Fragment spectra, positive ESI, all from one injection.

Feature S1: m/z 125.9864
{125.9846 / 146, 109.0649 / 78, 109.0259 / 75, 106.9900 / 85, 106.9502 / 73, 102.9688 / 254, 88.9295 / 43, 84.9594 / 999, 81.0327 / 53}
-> Probably not a sample metabolite as such: calcium adduct ion, CaC3H4NO2+. RT 66 s.

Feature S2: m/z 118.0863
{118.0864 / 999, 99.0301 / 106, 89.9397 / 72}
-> Ion formula probably C5H12NO2+. This scan alone may not settle the call. RT 68 s.

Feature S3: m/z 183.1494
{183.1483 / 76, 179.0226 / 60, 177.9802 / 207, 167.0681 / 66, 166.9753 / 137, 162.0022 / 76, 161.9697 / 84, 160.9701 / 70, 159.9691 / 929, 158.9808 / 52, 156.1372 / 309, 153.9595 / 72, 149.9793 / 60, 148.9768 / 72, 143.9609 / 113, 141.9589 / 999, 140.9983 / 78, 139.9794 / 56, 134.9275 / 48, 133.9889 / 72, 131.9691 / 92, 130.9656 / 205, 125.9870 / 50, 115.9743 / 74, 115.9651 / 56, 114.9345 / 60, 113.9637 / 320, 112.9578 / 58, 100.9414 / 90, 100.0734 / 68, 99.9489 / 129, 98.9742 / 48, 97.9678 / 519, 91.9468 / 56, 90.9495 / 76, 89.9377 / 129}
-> Likely inorganic or metal-containing ion. This scan alone may not settle the call. RT 70 s.

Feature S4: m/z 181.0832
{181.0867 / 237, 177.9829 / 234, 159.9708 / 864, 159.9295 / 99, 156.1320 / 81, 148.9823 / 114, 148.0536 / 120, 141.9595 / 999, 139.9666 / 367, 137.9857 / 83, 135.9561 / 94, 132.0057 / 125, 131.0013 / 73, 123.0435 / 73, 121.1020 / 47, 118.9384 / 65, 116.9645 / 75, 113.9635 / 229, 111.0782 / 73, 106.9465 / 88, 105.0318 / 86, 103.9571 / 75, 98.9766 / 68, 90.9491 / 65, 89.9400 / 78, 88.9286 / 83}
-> Likely inorganic or metal-containing ion. This scan alone may not settle the call. RT 78 s.

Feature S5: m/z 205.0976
{205.1009 / 261, 189.0755 / 58, 188.0718 / 999 [C11H10NO2+ (loss of NH3)], 188.0363 / 23, 188.0038 / 27, 186.0409 / 24, 183.9905 / 20, 178.9838 / 23, 176.9389 / 22, 171.2027 / 21, 170.0618 / 62, 169.0802 / 24, 161.1298 / 27, 159.9740 / 32, 159.0924 / 85 [C10H11N2+ tryptophan immonium], 158.0034 / 20, 147.0632 / 32, 146.0605 / 327 [C9H8NO+ (loss of C2H5NO)], 144.0819 / 87 [C10H10N+ (loss of CH3NO2)], 143.0828 / 33, 132.0850 / 24, 130.0540 / 21, 128.9857 / 22, 125.9893 / 30, 118.0634 / 43}
-> Likely Tryptophan, NC(Cc1c[nH]c2ccccc12)C(=O)O (C11H12N2O2, [M+H]+). Likely class: Indoles and derivatives. This scan alone may not settle the call. RT 82 s.
Possible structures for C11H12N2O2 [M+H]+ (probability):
Tryptophan, NC(Cc1c[nH]c2ccccc12)C(=O)O, p=87%
none of these, p=13%

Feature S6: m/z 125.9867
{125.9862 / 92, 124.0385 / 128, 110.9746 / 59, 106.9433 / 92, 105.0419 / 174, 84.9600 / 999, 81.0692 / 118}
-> Likely inorganic or metal-containing ion. RT 91 s.

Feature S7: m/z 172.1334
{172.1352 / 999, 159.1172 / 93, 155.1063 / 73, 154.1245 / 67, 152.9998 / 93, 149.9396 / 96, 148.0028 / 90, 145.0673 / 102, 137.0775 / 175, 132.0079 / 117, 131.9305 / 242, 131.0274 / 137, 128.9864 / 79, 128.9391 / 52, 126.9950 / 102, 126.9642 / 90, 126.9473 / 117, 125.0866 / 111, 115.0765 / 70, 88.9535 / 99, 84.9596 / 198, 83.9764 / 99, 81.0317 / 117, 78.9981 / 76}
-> Mass differences fit NH3 to 155.1063. No formula scored well. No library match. RT 93 s.

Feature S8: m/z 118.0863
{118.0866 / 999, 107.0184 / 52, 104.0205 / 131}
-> Composition C5H12NO2+; not identified further. This scan alone may not settle the call. RT 93 s.

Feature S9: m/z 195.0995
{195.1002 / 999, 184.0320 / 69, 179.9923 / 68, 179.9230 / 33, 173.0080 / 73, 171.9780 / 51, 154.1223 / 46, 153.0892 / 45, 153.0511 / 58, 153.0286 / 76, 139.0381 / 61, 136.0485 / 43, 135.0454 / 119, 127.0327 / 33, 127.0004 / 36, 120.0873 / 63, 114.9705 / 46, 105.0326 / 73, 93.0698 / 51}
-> Ion formula probably C9H16NaO3+. This scan alone may not settle the call. RT 95 s.

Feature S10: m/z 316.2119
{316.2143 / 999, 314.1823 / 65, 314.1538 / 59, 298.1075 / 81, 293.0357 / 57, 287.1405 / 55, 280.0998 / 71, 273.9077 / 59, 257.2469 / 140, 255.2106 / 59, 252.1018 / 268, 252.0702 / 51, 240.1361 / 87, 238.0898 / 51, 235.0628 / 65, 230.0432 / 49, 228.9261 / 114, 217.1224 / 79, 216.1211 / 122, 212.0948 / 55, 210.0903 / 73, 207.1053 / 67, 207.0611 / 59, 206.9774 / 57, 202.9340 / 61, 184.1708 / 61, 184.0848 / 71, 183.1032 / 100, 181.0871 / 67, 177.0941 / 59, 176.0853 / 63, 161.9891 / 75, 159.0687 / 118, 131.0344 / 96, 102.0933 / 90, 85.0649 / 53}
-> Mass differences fit C5H8O4 to 184.1708. Low-mass fragments fit 85.0649 C5H9O+. No formula scored well. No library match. RT 101 s.

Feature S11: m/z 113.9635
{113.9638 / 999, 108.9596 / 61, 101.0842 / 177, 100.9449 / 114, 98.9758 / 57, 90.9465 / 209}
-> Likely inorganic or metal-containing ion. RT 104 s.

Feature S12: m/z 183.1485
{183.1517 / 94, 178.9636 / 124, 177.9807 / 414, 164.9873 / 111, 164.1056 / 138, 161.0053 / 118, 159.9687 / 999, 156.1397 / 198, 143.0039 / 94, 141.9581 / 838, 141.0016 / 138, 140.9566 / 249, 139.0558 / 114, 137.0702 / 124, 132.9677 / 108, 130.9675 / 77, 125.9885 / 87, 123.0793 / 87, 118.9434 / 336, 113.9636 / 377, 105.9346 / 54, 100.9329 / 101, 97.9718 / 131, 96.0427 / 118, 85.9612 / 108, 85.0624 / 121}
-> Likely inorganic or metal-containing ion. This scan alone may not settle the call. RT 109 s.

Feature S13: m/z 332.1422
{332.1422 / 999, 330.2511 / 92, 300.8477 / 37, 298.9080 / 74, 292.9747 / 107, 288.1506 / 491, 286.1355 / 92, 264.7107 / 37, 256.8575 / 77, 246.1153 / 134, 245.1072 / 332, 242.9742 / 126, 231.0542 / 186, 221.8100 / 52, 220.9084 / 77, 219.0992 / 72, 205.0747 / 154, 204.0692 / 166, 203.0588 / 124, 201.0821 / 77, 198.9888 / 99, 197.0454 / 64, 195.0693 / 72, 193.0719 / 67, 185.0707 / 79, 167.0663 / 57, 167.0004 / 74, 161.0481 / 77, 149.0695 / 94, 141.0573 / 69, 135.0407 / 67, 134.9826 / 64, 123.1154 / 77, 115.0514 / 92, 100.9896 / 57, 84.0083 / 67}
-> Likely formula C17H18FN3O3 ([M+H]+, ion C17H19FN3O3+). RT 127 s.

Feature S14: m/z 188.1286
{188.1282 / 113 [C9H18NO3+ precursor], 171.1217 / 79, 170.9476 / 26, 170.1170 / 999 [C9H16NO2+ (loss of H2O)], 170.0600 / 23, 169.0873 / 22, 163.9376 / 21, 160.0476 / 29, 153.0964 / 29, 152.1072 / 101 [C9H14NO+ (loss of 2 H2O)], 145.9346 / 23, 143.1250 / 24, 142.1236 / 84 [C8H16NO+ (loss of CH2O2)], 141.9578 / 31, 136.0878 / 24, 135.0781 / 38, 127.0766 / 26, 126.0984 / 20, 125.0992 / 85, 115.0770 / 26, 107.0884 / 34, 101.9345 / 35, 100.1112 / 69 [C6H14N+ (loss of C3H4O3)], 97.1016 / 22, 92.9525 / 36, 92.1035 / 24, 86.0604 / 51 [C4H8NO+], 83.0867 / 23, 81.0697 / 60 [C6H9+], 79.0536 / 21}
-> Likely formula C9H17NO3 ([M+H]+, ion C9H18NO3+). Likely class: Fatty Acyls. This scan alone may not settle the call. RT 129 s.
Possible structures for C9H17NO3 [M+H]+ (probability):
9-amino-9-oxononanoic acid, NC(=O)CCCCCCCC(=O)O, p=28%
3-(2-amino-2-oxoethyl)-5-methylhexanoic acid, CC(C)CC(CC(N)=O)CC(=O)O, p=5%
none of these, p=67%

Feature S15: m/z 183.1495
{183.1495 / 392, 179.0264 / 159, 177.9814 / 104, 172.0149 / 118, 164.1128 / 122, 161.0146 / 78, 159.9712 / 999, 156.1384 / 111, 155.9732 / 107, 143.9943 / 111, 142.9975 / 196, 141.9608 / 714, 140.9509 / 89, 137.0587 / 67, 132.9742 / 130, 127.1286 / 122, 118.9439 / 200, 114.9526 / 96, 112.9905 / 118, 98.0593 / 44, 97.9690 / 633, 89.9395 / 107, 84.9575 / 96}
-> Composition C10H19N2O+; not identified further. This scan alone may not settle the call. Much of the strong signal is not assigned to this ion. RT 135 s.

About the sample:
Instrument: maXis 4G
Run type: blank
Dataset: Nobel twin study blood plasma
Repository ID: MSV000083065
